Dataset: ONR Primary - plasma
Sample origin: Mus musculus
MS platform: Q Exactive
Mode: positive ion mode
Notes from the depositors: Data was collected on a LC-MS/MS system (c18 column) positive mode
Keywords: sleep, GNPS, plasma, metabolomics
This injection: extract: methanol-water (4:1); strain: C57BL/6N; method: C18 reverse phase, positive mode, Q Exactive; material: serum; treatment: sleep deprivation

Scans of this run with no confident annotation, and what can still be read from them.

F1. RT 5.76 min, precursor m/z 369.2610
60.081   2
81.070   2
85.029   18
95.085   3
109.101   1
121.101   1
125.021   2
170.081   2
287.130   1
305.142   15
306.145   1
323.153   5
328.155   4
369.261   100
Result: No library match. No confident formula. Small ions: 121.101 C9H13+, 109.101 C8H13+, 95.085 C7H11+, 85.029 C4H5O2+, 81.070 C6H9+, 60.081 C3H10N+.

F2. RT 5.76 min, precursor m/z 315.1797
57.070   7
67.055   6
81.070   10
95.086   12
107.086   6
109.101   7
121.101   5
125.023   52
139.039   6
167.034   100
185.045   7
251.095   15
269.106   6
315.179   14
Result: Ion formula probably C16H27O6+.
Peak assignments: 57.070: C4H9+ | 67.055: C5H7+ | 81.070: C6H9+ | 95.086: C7H11+ | 107.086: C8H11+ | 109.101: C8H13+ | 121.101: C9H13+ (loss of C7H14O6) | 125.023: C6H5O3+ (loss of C10H22O3) | 139.039: C7H7O3+ (loss of C9H20O3) | 167.034: C8H7O4+ (loss of C8H20O2) | 185.045: C8H9O5+ (loss of C8H18O) | 315.179: precursor

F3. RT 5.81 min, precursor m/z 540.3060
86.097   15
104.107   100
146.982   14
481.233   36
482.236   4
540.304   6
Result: Ion C26H48NNaO7P+, likely [M+Na]+ of C26H48NO7P; structure open. Class: Glycerophospholipids.
Peak assignments: 86.097: C5H12N+ | 104.107: C5H14NO+ | 146.982: C2H5NaO4P+ | 481.233: C23H39NaO7P+ (loss of C3H9N) | 540.304: precursor

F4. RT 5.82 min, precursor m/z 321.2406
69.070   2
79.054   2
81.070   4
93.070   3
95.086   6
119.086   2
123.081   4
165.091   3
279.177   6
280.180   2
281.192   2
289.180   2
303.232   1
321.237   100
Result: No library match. No confident formula. Small ions: 119.086 C9H11+, 95.086 C7H11+, 93.070 C7H9+, 81.070 C6H9+, 79.054 C6H7+, 69.070 C5H9+.

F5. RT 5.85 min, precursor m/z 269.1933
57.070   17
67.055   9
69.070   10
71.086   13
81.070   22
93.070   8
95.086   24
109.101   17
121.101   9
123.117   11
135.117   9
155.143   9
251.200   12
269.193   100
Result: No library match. Tentative formulas, best first: C16H29OS+ (95% of fragment height). Small ions: 155.143 C10H19O+, 135.117 C10H15+, 123.117 C9H15+, 121.101 C9H13+, 109.101 C8H13+, 95.086 C7H11+, 93.070 C7H9+, 81.070 C6H9+, 71.086 C5H11+, 69.070 C5H9+, 67.055 C5H7+, 57.070 C4H9+.

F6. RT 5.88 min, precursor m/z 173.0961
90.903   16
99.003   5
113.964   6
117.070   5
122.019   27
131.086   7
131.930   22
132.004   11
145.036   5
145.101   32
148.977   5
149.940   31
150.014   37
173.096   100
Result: The ion is C12H13O+. Much of the strong signal is not assigned to this ion.

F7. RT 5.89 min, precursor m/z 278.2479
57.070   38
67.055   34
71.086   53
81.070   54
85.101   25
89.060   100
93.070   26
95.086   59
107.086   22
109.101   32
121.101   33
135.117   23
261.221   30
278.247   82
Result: The ion is C18H32NO+.
Peak assignments: 57.070: C4H9+ | 67.055: C5H7+ | 71.086: C5H11+ | 81.070: C6H9+ (loss of C12H23NO) | 85.101: C6H13+ (loss of C12H19NO) | 93.070: C7H9+ (loss of C11H23NO) | 95.086: C7H11+ (loss of C11H21NO) | 107.086: C8H11+ (loss of C10H21NO) | 109.101: C8H13+ (loss of C10H19NO) | 121.101: C9H13+ (loss of C9H19NO) | 135.117: C10H15+ (loss of C8H17NO) | 261.221: C18H29O+ (loss of NH3) | 278.247: precursor

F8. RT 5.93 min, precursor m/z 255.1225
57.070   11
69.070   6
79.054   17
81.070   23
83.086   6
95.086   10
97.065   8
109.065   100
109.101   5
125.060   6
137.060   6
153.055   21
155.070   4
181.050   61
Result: Ion C13H19O5+, likely [M+H]+ of C13H18O5; structure open.
Peak assignments: 57.070: C4H9+ (loss of C9H10O5) | 69.070: C5H9+ (loss of C8H10O5) | 79.054: C6H7+ (loss of C7H12O5) | 81.070: C6H9+ (loss of C7H10O5) | 83.086: C6H11+ (loss of C7H8O5) | 95.086: C7H11+ (loss of C6H8O5) | 97.065: C6H9O+ (loss of C7H10O4) | 109.065: C7H9O+ (loss of C6H10O4) | 109.101: C8H13+ (loss of C5H6O5) | 125.060: C7H9O2+ (loss of C6H10O3) | 137.060: C8H9O2+ (loss of C5H10O3) | 153.055: C8H9O3+ (loss of C5H10O2) | 155.070: C8H11O3+ (loss of C5H8O2) | 181.050: C9H9O4+ (loss of C4H10O)

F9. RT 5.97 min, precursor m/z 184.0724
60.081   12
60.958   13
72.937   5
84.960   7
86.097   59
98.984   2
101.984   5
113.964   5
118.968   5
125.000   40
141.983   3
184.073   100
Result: [M]+ of C5H15NO4P, probably Phosphocholine, C[N+](C)(C)CCOP(=O)([O-])O.
Structure candidates for C5H14NO4P [M]+, most likely first: Phosphocholine, C[N+](C)(C)CCOP(=O)([O-])O: 84% | something else: 16%
Peak assignments: 60.081: C3H10N+ protonated trimethylamine | 86.097: C5H12N+ (loss of H3PO4) | 98.984: H4O4P+ (loss of C5H11N) | 125.000: C2H6O4P+ (loss of C3H9N) | 184.073: precursor

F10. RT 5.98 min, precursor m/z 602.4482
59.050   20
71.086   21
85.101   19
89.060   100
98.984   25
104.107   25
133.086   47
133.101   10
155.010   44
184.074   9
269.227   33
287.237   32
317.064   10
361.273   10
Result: Ion formula probably C29H64NO11+. This scan alone may not settle the call.
Peak assignments: 59.050: C3H7O+ | 71.086: C5H11+ | 85.101: C6H13+ | 89.060: C4H9O2+ | 133.086: C6H13O3+ | 133.101: C10H13+ | 269.227: C20H29+ | 287.237: C20H31O+

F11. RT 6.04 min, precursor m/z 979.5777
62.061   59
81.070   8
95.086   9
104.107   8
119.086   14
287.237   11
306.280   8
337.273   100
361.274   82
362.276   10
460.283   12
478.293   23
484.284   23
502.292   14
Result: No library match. No confident formula. Small ions: 119.086 C9H11+, 104.107 C5H14NO+, 95.086 C7H11+, 81.070 C6H9+, 62.061 C2H8NO+.

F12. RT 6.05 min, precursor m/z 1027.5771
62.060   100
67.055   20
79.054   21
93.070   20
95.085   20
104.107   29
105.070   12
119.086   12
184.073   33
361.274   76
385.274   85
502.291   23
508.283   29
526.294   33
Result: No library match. No confident formula. Small ions: 119.086 C9H11+, 105.070 C8H9+, 104.107 C5H14NO+, 95.085 C7H11+, 93.070 C7H9+, 79.054 C6H7+, 67.055 C5H7+, 62.060 C2H8NO+.

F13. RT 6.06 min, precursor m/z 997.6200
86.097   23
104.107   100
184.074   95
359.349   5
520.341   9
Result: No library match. No confident formula. Small ions: 104.107 C5H14NO+, 86.097 C5H12N+.

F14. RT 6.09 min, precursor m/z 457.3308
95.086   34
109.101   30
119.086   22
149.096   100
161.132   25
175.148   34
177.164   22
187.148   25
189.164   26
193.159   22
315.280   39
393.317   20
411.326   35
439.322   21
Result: Ion C29H45O4+, likely [M+H]+ of C29H44O4; structure open.
Structure candidates for C29H44O4 [M+H]+, most likely first: 30-Norhederagenin, C=C1CCC2(C(=O)O)CCC3(C)C(=CCC4C5(C)CCC(O)C(C)(CO)C5CCC43C)C2C1: 11% | CC(C)=CCCC1=C2C(CC3(C)C2CC(O)C2C4(C)CCC(O)C(C)C4CCC23C)OC1=O: 4% | something else: 85%
Peak assignments: 95.086: C7H11+ | 109.101: C8H13+ | 119.086: C9H11+ | 149.096: C10H13O+ | 161.132: C12H17+ | 175.148: C13H19+ | 177.164: C13H21+ | 187.148: C14H19+ | 189.164: C14H21+ | 193.159: C13H21O+ | 411.326: C28H43O2+ (loss of CH2O2) | 439.322: C29H43O3+ (loss of H2O)

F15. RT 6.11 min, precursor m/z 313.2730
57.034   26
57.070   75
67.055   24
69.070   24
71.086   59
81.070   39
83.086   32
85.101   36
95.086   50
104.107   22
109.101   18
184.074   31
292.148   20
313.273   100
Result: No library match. No confident formula. Small ions: 109.101 C8H13+, 104.107 C5H14NO+, 95.086 C7H11+, 85.101 C6H13+, 83.086 C6H11+, 81.070 C6H9+, 71.086 C5H11+, 69.070 C5H9+, 67.055 C5H7+, 57.070 C4H9+, 57.034 C3H5O+.

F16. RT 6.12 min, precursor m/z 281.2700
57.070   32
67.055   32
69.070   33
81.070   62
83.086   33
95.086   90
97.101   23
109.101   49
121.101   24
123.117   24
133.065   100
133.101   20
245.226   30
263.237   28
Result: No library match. No confident formula. Small ions: 81.070 C6H9+, 69.070 C5H9+, 67.055 C5H7+, 57.070 C4H9+.

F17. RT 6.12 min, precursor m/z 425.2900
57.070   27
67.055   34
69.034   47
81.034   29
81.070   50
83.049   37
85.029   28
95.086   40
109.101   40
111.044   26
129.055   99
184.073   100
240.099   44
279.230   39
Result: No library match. No confident formula. Small ions: 129.055 C6H9O3+, 111.044 C6H7O2+, 109.101 C8H13+, 95.086 C7H11+, 85.029 C4H5O2+, 83.049 C5H7O+, 81.070 C6H9+, 81.034 C5H5O+, 69.034 C4H5O+, 67.055 C5H7+, 57.070 C4H9+.

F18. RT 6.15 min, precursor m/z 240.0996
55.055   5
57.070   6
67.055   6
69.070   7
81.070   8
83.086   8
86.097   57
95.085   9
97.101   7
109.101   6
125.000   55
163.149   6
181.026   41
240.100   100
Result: Ion formula probably C8H19NO5P+.
Structure candidates for C8H20NO6P [M+H-H2O]+, most likely first: Glycero-3-phosphocholine, C[N+](C)(C)CCOP(=O)([O-])OCC(O)CO: 30% | something else: 70%
Peak assignments: 55.055: C4H7+ (loss of C4H12NO5P) | 57.070: C4H9+ (loss of C4H10NO5P) | 67.055: C5H7+ (loss of C3H12NO5P) | 69.070: C5H9+ (loss of C3H10NO5P) | 81.070: C6H9+ (loss of C2H10NO5P) | 83.086: C6H11+ (loss of C2H8NO5P) | 86.097: C5H12N+ (loss of C3H7O5P) | 95.085: C7H11+ (loss of CH8NO5P) | 97.101: C7H13+ (loss of CH6NO5P) | 109.101: C8H13+ (loss of H6NO5P) | 125.000: C2H6O4P+ (loss of C6H13NO) | 181.026: C5H10O5P+ (loss of C3H9N) | 240.100: precursor

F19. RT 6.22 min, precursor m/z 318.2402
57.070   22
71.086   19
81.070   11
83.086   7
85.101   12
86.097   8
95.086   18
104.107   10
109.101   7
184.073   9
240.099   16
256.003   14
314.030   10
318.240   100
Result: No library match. No confident formula. Small ions: 109.101 C8H13+, 104.107 C5H14NO+, 95.086 C7H11+, 86.097 C5H12N+, 85.101 C6H13+, 83.086 C6H11+, 81.070 C6H9+, 71.086 C5H11+, 57.070 C4H9+.

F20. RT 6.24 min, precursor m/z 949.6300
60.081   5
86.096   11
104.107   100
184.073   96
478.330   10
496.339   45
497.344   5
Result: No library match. No confident formula. Small ions: 104.107 C5H14NO+, 86.096 C5H12N+.

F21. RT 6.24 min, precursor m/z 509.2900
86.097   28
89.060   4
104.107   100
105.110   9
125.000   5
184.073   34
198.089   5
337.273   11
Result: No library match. No confident formula. Small ions: 104.107 C5H14NO+, 86.097 C5H12N+.

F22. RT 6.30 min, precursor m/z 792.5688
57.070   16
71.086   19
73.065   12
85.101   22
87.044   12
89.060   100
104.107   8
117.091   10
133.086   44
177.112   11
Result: Likely CCCCCCCCCCOCCOCCOCCOCCOCCOCCOCCOCCOCCOCCOCCOCCOCCOCCO or a close isomer (C38H78O15, [M+NH4]+). Class: Organooxygen compounds.
Structure candidates for C38H78O15 [M+NH4]+, most likely first: CCCCCCCCCCOCCOCCOCCOCCOCCOCCOCCOCCOCCOCCOCCOCCOCCOCCO: 71% | something else: 29%
Peak assignments: 57.070: C4H9+ | 71.086: C5H11+ | 73.065: C4H9O+ | 85.101: C6H13+ | 87.044: C4H7O2+ | 89.060: C4H9O2+ | 117.091: C6H13O2+ | 133.086: C6H13O3+ | 177.112: C8H17O4+

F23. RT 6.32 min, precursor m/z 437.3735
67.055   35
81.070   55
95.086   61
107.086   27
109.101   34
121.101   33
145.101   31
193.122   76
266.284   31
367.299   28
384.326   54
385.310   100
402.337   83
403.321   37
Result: Ion formula probably C26H49N2O3+.
Peak assignments: 67.055: C5H7+ | 81.070: C6H9+ | 95.086: C7H11+ | 107.086: C8H11+ | 109.101: C8H13+ | 121.101: C9H13+ | 145.101: C11H13+ | 193.122: C12H17O2+ | 266.284: C18H36N+ (loss of C8H13NO3) | 384.326: C26H42NO+ (loss of 2 H2O + NH3) | 402.337: C26H44NO2+ (loss of H2O + NH3)

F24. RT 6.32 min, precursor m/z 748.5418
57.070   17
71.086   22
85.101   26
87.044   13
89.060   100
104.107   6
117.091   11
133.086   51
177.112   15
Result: Tentatively CCCCCCCCCCOCCOCCOCCOCCOCCOCCOCCOCCOCCOCCOCCOCCOCCO or a related isomer (C36H74O14, [M+NH4]+). Class: Organooxygen compounds.
Structure candidates for C36H74O14 [M+NH4]+, most likely first: CCCCCCCCCCOCCOCCOCCOCCOCCOCCOCCOCCOCCOCCOCCOCCOCCO: 48% | something else: 52%
Peak assignments: 57.070: C4H9+ | 71.086: C5H11+ | 85.101: C6H13+ | 87.044: C4H7O2+ | 89.060: C4H9O2+ | 117.091: C6H13O2+ | 133.086: C6H13O3+ | 177.112: C8H17O4+

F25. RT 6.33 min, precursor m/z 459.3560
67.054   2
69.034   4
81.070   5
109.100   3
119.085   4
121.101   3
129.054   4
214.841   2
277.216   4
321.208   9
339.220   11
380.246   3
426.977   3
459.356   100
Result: Ion formula probably C26H48N2NaO3+. Another ion of the same compound would help confirm this.
Peak assignments: 67.054: C5H7+ | 69.034: C4H5O+ | 81.070: C6H9+ | 109.100: C8H13+ | 119.085: C9H11+ | 121.101: C9H13+ | 129.054: C6H9O3+ | 277.216: C18H29O2+ (loss of C8H19N2NaO) | 459.356: precursor

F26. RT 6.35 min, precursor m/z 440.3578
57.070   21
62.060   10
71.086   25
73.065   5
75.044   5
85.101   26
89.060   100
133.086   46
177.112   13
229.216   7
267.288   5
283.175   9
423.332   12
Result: Tentatively CCCCCCCCCCOCCOCCOCCOCCOCCOCCO or a related isomer (C22H46O7, [M+NH4]+). Class: Organooxygen compounds.
Structure candidates for C22H46O7 [M+NH4]+, most likely first: CCCCCCCCCCOCCOCCOCCOCCOCCOCCO: 63% | CC(C)CCCCCCCOCCOCCOCCOCCOCCOCCO: 6% | something else: 31%
Peak assignments: 57.070: C4H9+ | 71.086: C5H11+ | 73.065: C4H9O+ | 75.044: C3H7O2+ | 85.101: C6H13+ | 89.060: C4H9O2+ | 133.086: C6H13O3+ | 177.112: C8H17O4+ | 229.216: C14H29O2+ | 283.175: C12H27O7+ (loss of C10H23N) | 423.332: C22H47O7+ (loss of NH3)

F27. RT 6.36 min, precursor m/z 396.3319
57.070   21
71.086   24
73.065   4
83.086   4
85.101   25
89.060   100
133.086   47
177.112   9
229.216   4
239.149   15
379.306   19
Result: Tentatively 2-[2-[2-[2-(2-decoxyethoxy)ethoxy]ethoxy]ethoxy]ethanol, CCCCCCCCCCOCCOCCOCCOCCOCCO or a related isomer (C20H42O6, [M+NH4]+). Class: Organooxygen compounds.
Structure candidates for C20H42O6 [M+NH4]+, most likely first: 2-[2-[2-[2-(2-decoxyethoxy)ethoxy]ethoxy]ethoxy]ethanol, CCCCCCCCCCOCCOCCOCCOCCOCCO: 53% | CCCCC(C)CCCCOCCOCCOCCOCCOCCO: 6% | CCCCCCC(C)CCOCCOCCOCCOCCOCCO: 5% | CC(C)CCCCCCCOCCOCCOCCOCCOCCO: 4% | CCCCCC(C)CCCOCCOCCOCCOCCOCCO: 4% | something else: 28%
Peak assignments: 57.070: C4H9+ | 71.086: C5H11+ | 73.065: C4H9O+ | 83.086: C6H11+ | 85.101: C6H13+ | 89.060: C4H9O2+ | 133.086: C6H13O3+ | 177.112: C8H17O4+ | 239.149: C10H23O6+ (loss of C10H23N) | 379.306: C20H43O6+ (loss of NH3)

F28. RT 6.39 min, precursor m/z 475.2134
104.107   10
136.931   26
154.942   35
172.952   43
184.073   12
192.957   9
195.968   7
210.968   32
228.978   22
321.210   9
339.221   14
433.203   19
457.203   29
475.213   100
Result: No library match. No confident formula. Precursor loses H2O to 457.203, C2H2O to 433.203. Small ions: 104.107 C5H14NO+.

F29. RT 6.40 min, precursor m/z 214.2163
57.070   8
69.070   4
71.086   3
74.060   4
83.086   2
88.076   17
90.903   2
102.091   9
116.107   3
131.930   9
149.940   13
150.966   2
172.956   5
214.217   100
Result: Ion C13H28NO+, likely [M+H]+ of C13H27NO; structure open.
Structure candidates for C13H27NO [M+H]+, most likely first: Tridecanamide, CCCCCCCCCCCCC(N)=O: 50% | something else: 50%
Peak assignments: 57.070: C4H9+ (loss of C9H19NO) | 69.070: C5H9+ (loss of C8H19NO) | 71.086: C5H11+ (loss of C8H17NO) | 74.060: C3H8NO+ (loss of C10H20) | 83.086: C6H11+ (loss of C7H17NO) | 88.076: C4H10NO+ (loss of C9H18) | 102.091: C5H12NO+ (loss of C8H16) | 116.107: C6H14NO+ (loss of C7H14) | 214.217: precursor
